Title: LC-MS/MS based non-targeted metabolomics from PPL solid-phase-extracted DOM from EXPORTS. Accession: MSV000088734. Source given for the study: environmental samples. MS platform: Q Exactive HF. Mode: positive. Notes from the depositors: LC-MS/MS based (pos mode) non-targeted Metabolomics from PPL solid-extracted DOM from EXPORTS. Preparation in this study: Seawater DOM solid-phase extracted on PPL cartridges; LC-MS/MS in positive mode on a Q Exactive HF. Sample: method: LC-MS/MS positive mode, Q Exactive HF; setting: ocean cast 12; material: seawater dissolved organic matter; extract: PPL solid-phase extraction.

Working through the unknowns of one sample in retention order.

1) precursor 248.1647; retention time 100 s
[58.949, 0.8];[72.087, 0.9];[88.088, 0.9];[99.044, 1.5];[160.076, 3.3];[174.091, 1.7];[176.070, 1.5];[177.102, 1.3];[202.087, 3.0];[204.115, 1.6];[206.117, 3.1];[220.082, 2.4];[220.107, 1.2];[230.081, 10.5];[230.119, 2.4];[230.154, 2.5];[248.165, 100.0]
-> Ion formula C15H22NO2+; adduct and structure open.

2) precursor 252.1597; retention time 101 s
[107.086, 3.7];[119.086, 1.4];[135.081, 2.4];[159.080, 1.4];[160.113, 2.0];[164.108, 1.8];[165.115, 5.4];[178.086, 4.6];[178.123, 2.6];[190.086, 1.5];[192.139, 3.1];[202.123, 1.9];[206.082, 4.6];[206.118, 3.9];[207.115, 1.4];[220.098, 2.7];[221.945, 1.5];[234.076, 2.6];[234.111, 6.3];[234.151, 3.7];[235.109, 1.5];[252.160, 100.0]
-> Ion formula C14H22NO3+; adduct and structure open. Confidence 0.99.
Peak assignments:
- 252.160 C14H22NO3+ (precursor)
- 206.118 C12H16NO2+ (C2H6O lost)
- 202.123 C13H16NO+ (CH6O2 lost)
- 192.139 C12H18NO+ (C2H4O2 lost)
- 190.086 C11H12NO2+ (C3H10O lost)
- 178.123 C11H16NO+ (C3H6O2 lost)
- 178.086 C10H12NO2+ (C4H10O lost)
- 165.115 C10H15NO+•
- 164.108 C10H14NO+ (C4H8O2 lost)
- 160.113 C11H14N+ (C3H8O3 lost)
- 159.080 C11H11O+ (C3H11NO2 lost)
- 135.081 C9H11O+
- 119.086 C9H11+
- 107.086 C8H11+

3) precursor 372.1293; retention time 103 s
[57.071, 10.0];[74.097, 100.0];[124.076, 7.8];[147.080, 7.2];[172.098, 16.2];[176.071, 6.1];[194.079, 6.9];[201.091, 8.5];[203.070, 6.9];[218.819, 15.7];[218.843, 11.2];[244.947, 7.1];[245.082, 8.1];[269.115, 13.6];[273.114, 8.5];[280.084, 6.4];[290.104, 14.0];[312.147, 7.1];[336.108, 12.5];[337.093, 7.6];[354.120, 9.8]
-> Ion formula probably C16H22NO9+. Confidence 0.63.
Peak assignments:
- 354.120 C16H20NO8+ (H2O lost)
- 337.093 C16H17O8+ (H2O + NH3 lost)
- 245.082 C14H13O4+
- 203.070 C12H11O3+
- 201.091 C13H13O2+
- 176.071 C10H10NO2+
- 172.098 C8H14NO3+
- 147.080 C10H11O+
- 124.076 C7H10NO+
- 74.097 C4H12N+
- 57.071 C4H9+
Possible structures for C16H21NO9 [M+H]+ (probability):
- O=C(O)c1cc(NCCC2OC(CO)C(O)C(O)C2O)cc(C(=O)O)c1 (0.12)
- not listed (0.88)

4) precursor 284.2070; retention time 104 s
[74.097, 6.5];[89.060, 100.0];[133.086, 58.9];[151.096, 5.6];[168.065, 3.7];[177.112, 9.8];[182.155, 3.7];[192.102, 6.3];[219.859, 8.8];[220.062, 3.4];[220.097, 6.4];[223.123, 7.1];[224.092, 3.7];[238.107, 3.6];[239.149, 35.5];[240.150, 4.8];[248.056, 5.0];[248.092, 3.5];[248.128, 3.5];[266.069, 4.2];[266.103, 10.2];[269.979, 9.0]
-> Ion C12H30NO6+, likely [M+NH4]+ of C12H26O6; structure open. Confidence 0.81.
Peak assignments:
- 239.149 C10H23O6+ (C2H7N lost)
- 151.096 C6H15O4+
- 133.086 C6H13O3+
- 89.060 C4H9O2+

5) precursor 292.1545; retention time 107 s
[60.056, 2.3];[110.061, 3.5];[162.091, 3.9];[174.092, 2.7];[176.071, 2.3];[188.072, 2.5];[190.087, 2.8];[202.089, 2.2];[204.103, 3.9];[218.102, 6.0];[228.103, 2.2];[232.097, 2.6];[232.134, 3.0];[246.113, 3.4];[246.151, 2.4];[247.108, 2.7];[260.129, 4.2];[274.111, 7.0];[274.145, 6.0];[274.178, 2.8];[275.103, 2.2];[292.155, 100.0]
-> Ion C16H22NO4+, likely [M+H]+ of C16H21NO4; structure open. Confidence 0.78.
Peak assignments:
- 292.155 C16H22NO4+ (precursor)
- 274.145 C16H20NO3+ (H2O lost)
- 260.129 C15H18NO3+ (CH4O lost)
- 246.151 C15H20NO2+ (CH2O2 lost)
- 246.113 C14H16NO3+ (C2H6O lost)
- 232.134 C14H18NO2+ (C2H4O2 lost)
- 232.097 C13H14NO3+ (C3H8O lost)
- 228.103 C14H14NO2+ (C2H8O2 lost)
- 204.103 C12H14NO2+ (C4H8O2 lost)
- 190.087 C11H12NO2+
- 188.072 C11H10NO2+
- 176.071 C10H10NO2+
- 174.092 C11H12NO+
- 162.091 C10H12NO+
- 110.061 C6H8NO+
Possible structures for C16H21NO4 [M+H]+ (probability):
- 4-cyano-4-(3,4-dimethoxyphenyl)-5-methylhexanoic acid, COc1ccc(C(C#N)(CCC(=O)O)C(C)C)cc1OC (0.15)
- CC1(C(=O)O)CCC(C(=O)Nc2ccccc2O)C1(C)C (0.03)
- not listed (0.82)

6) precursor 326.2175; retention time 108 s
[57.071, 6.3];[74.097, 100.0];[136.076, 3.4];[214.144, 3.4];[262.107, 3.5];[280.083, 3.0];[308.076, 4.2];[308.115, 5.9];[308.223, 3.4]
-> Low-mass fragments fit 74.097 C4H12N+, 57.071 C4H9+. Candidate ion formulas, none certain: C14H32NO7+ (score 0.47, explains 44%).

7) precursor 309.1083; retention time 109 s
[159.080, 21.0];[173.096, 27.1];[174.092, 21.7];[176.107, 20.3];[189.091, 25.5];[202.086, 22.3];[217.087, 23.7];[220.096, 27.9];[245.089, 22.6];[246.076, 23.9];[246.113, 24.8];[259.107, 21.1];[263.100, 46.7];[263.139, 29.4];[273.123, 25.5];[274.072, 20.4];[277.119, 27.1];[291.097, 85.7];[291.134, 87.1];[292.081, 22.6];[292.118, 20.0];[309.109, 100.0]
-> Ion formula probably C14H17N2O6+.

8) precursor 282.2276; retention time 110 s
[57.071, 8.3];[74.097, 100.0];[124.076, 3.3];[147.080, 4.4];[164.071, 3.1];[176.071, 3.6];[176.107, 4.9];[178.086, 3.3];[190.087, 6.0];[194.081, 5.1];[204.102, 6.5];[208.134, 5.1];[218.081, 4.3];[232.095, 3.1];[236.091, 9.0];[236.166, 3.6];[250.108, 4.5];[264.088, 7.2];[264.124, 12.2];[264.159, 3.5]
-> Low-mass fragments fit 74.097 C4H12N+, 57.071 C4H9+.

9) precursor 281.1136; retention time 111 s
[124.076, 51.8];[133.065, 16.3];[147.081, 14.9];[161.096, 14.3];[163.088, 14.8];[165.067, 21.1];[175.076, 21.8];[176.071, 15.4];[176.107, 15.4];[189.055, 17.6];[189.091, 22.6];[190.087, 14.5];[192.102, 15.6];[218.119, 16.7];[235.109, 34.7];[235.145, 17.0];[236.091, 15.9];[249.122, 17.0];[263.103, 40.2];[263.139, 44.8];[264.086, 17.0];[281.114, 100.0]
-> Ion C13H17N2O5+, likely [M+H]+ of C13H16N2O5; structure open. Confidence 0.74.
Peak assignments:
- 281.114 C13H17N2O5+ (precursor)
- 263.103 C13H15N2O4+ (H2O lost)
- 235.109 C12H15N2O3+ (CH2O2 lost)
- 192.102 C11H14NO2+ (C2H3NO3 lost)
- 190.087 C11H12NO2+ (C2H5NO3 lost)
- 189.091 C12H13O2+ (CH4N2O3 lost)
- 189.055 C11H9O3+ (C2H8N2O2 lost)
- 176.107 C11H14NO+
- 176.071 C10H10NO2+
- 175.076 C11H11O2+
- 165.067 C8H9N2O2+
- 163.088 C9H11N2O+
- 161.096 C11H13O+
- 147.081 C10H11O+
- 133.065 C9H9O+
- 124.076 C7H10NO+

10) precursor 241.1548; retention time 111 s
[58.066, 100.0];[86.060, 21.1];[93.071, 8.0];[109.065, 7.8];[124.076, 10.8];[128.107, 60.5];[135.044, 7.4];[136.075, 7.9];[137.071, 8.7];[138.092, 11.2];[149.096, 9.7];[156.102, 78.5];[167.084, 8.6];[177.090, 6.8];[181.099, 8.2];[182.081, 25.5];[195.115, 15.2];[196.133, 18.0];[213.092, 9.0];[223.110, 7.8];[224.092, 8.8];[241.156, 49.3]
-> Ion C12H21N2O3+, likely [M+H]+ of C12H20N2O3; structure open. Confidence 0.75.
Peak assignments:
- 241.156 C12H21N2O3+ (precursor)
- 196.133 C11H18NO2+ (CH3NO lost)
- 182.081 C9H12NO3+ (C3H9N lost)
- 156.102 C8H14NO2+ (C4H7NO lost)
- 149.096 C10H13O+ (C2H8N2O2 lost)
- 138.092 C8H12NO+
- 137.071 C7H9N2O+
- 136.075 C8H10NO+
- 128.107 C7H14NO+
- 124.076 C7H10NO+
- 109.065 C7H9O+
- 93.071 C7H9+
- 86.060 C4H8NO+
- 58.066 C3H8N+

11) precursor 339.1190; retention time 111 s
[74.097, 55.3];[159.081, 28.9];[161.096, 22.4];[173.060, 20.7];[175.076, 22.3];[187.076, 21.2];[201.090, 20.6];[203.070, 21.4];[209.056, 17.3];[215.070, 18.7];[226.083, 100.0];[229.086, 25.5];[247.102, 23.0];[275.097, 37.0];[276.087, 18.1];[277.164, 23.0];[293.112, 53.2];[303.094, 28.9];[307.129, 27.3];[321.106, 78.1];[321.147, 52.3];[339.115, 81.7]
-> Ion formula probably C15H19N2O7+. A better scan would help confirm this.

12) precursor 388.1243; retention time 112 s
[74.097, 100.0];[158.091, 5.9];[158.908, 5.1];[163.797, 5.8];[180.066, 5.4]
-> Ion formula probably C16H22NO10+. Another ion of the same compound would help confirm this. Confidence 0.85.
Peak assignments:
- 180.066 C9H10NO3+
- 74.097 C4H12N+

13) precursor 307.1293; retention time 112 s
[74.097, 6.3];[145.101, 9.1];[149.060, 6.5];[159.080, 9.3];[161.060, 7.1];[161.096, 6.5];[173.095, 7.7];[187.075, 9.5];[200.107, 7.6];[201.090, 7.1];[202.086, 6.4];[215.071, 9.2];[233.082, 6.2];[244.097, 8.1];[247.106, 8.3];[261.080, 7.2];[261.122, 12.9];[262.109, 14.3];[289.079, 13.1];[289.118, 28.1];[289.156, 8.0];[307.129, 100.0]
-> Ion formula probably C15H19N2O5+. Confidence 0.83.
Peak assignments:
- 307.129 C15H19N2O5+ (precursor)
- 262.109 C14H16NO4+ (CH3NO lost)
- 244.097 C14H14NO3+ (CH5NO2 lost)
- 233.082 C13H13O4+ (C2H6N2O lost)
- 215.071 C13H11O3+ (C2H8N2O2 lost)
- 202.086 C12H12NO2+
- 200.107 C13H14NO+
- 161.096 C11H13O+
- 161.060 C10H9O2+
- 159.080 C11H11O+
- 149.060 C9H9O2+
- 145.101 C11H13+
- 74.097 C4H12N+

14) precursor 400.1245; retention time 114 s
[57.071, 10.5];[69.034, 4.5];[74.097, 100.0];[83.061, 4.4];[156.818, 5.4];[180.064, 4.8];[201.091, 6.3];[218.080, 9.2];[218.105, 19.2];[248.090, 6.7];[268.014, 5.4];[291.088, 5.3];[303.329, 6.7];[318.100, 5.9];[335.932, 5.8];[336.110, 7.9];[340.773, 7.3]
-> Candidate ion formulas, none certain: C14H24N3NaO7P+ (score 0.58, explains 81%). Top candidate: [M+Na]+ of C14H24N3O7P. Assuming C14H24N3NaO7P+: fragments: 336.110 C13H20N3NaO4P+, 291.088 C12H17N2NaO3P+, 180.064 C7H11NNaO3+, 83.061 C4H7N2+, 74.097 C4H12N+, 69.034 C4H5O+, 57.071 C4H9+.

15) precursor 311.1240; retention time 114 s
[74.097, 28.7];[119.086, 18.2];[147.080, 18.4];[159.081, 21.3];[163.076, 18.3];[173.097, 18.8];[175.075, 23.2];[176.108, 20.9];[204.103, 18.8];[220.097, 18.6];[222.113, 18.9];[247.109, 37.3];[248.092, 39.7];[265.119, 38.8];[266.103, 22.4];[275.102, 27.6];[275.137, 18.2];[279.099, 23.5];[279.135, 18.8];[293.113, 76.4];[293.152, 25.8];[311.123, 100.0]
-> Ion C14H19N2O6+, likely [M+H]+ of C14H18N2O6; structure open. Confidence 0.84.
Peak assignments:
- 311.123 C14H19N2O6+ (precursor)
- 279.099 C13H15N2O5+ (CH4O lost)
- 266.103 C13H16NO5+ (CH3NO lost)
- 265.119 C13H17N2O4+ (CH2O2 lost)
- 248.092 C13H14NO4+ (CH5NO2 lost)
- 247.109 C13H15N2O3+ (CH2O2 + H2O lost)
- 222.113 C12H16NO3+ (C2H3NO3 lost)
- 220.097 C12H14NO3+ (C2H5NO3 lost)
- 204.103 C12H14NO2+
- 176.108 C11H14NO+
- 175.075 C11H11O2+
- 173.097 C12H13O+
- 163.076 C10H11O2+
- 159.081 C11H11O+
- 147.080 C10H11O+
- 119.086 C9H11+
- 74.097 C4H12N+
Possible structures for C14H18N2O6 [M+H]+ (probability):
- NC(=O)CCC(NC(Cc1ccc(O)cc1)C(=O)O)C(=O)O (0.33)
- Glutamyltyrosine, NC(CCC(=O)NC(Cc1ccc(O)cc1)C(=O)O)C(=O)O (0.05)
- NC(Cc1ccc(O)cc1C(=O)C(N)CCC(=O)O)C(=O)O (0.04)
- not listed (0.58)

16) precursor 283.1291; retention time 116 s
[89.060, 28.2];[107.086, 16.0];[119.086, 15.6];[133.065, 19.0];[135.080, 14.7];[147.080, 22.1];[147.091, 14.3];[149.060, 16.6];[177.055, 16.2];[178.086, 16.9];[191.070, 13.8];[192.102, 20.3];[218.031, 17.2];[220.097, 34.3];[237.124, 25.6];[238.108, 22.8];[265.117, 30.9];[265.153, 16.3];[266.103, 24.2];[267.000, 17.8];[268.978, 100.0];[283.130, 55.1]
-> Ion formula probably C13H19N2O5+. Confidence 0.55.
Peak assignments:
- 283.130 C13H19N2O5+ (precursor)
- 266.103 C13H16NO5+ (NH3 lost)
- 238.108 C12H16NO4+ (CH3NO lost)
- 237.124 C12H17N2O3+ (CH2O2 lost)
- 220.097 C12H14NO3+ (CH5NO2 lost)
- 192.102 C11H14NO2+ (C2H5NO3 lost)
- 191.070 C11H11O3+ (C2H8N2O2 lost)
- 178.086 C10H12NO2+
- 177.055 C10H9O3+
- 149.060 C9H9O2+
- 147.091 C9H11N2+
- 147.080 C10H11O+
- 135.080 C9H11O+
- 133.065 C9H9O+
- 119.086 C9H11+
- 107.086 C8H11+
- 89.060 C4H9O2+

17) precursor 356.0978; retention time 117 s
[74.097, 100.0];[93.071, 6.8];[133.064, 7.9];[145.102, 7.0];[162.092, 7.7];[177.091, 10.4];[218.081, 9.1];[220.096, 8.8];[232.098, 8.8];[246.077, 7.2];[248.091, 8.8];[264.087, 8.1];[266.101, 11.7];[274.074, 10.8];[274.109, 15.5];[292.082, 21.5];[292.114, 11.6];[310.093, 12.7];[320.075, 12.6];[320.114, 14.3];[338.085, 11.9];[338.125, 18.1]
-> Ion formula probably C15H18NO9+. Confidence 0.81.
Peak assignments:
- 310.093 C14H16NO7+ (CH2O2 lost)
- 292.082 C14H14NO6+ (CH2O2 + H2O lost)
- 264.087 C13H14NO5+ (C2H4O4 lost)
- 246.077 C13H12NO4+
- 232.098 C13H14NO3+
- 218.081 C12H12NO3+
- 177.091 C11H13O2+
- 162.092 C10H12NO+
- 145.102 C11H13+
- 133.064 C9H9O+
- 93.071 C7H9+
- 74.097 C4H12N+

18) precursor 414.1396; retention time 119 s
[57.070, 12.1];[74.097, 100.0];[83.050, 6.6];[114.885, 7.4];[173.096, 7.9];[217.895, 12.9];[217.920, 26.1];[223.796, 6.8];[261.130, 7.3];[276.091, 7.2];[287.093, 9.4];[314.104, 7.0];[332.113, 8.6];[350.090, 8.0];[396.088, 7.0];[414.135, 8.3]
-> Low-mass fragments fit 83.050 C5H7O+, 74.097 C4H12N+, 57.070 C4H9+.

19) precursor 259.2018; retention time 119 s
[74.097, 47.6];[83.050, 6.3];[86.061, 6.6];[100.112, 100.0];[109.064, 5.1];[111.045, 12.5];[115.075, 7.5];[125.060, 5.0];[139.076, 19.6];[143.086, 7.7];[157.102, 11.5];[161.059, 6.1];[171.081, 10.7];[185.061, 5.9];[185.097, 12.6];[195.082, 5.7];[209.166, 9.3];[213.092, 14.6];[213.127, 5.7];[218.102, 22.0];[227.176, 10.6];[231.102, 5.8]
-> Tentatively 7-(6-aminohexylamino)-7-oxoheptanoic acid, NCCCCCCNC(=O)CCCCCC(=O)O (C13H26N2O3, [M+H]+). Likely class: Fatty Acyls. Confidence 0.60.
Peak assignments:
- 227.176 C12H23N2O2+ (CH4O lost)
- 209.166 C12H21N2O+ (CH6O2 lost)
- 139.076 C8H11O2+
- 125.060 C7H9O2+
- 115.075 C6H11O2+
- 111.045 C6H7O2+
- 109.064 C7H9O+
- 100.112 C6H14N+
- 86.061 C4H8NO+
- 83.050 C5H7O+
- 74.097 C4H12N+
Possible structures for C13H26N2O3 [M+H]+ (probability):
- 7-(6-aminohexylamino)-7-oxoheptanoic acid, NCCCCCCNC(=O)CCCCCC(=O)O (0.60)
- methyl 6-(6-aminohexylamino)-6-oxohexanoate, COC(=O)CCCCC(=O)NCCCCCCN (0.08)
- not listed (0.32)

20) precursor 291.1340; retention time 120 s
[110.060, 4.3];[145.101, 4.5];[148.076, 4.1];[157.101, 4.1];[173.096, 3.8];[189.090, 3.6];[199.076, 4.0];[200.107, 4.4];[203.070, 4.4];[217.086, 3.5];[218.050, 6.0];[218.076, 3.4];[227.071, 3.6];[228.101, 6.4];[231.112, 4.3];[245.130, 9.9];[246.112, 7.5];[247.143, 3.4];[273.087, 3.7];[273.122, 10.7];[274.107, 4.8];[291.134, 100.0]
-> Ion formula probably C15H19N2O4+.

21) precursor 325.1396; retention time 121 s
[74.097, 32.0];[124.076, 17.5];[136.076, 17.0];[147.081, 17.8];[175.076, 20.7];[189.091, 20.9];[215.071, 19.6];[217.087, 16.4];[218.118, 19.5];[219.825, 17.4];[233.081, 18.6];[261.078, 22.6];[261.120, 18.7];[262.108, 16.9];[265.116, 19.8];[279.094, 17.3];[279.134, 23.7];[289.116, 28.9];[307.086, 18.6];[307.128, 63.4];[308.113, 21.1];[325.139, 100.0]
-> Ion formula C15H21N2O6+; adduct and structure open. A better scan would help confirm this. Confidence 0.95.
Peak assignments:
- 325.139 C15H21N2O6+ (precursor)
- 308.113 C15H18NO6+ (NH3 lost)
- 262.108 C14H16NO4+ (CH5NO2 lost)
- 233.081 C13H13O4+ (C2H8N2O2 lost)
- 218.118 C13H16NO2+
- 217.087 C13H13O3+
- 215.071 C13H11O3+
- 189.091 C12H13O2+
- 175.076 C11H11O2+
- 147.081 C10H11O+
- 136.076 C8H10NO+
- 124.076 C7H10NO+
- 74.097 C4H12N+

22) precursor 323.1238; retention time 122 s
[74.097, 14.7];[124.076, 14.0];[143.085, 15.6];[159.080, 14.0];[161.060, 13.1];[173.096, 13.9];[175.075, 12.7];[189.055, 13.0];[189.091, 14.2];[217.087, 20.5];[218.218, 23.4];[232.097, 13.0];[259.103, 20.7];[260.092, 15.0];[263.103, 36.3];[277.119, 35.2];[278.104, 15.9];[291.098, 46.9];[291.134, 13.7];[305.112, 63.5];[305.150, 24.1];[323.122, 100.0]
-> Mass differences fit CH4O to 291.098, CH3NO to 278.104, CH2O2 to 277.119, C2H4O2 to 263.103. Low-mass fragments fit 124.076 C7H10NO+, 74.097 C4H12N+.
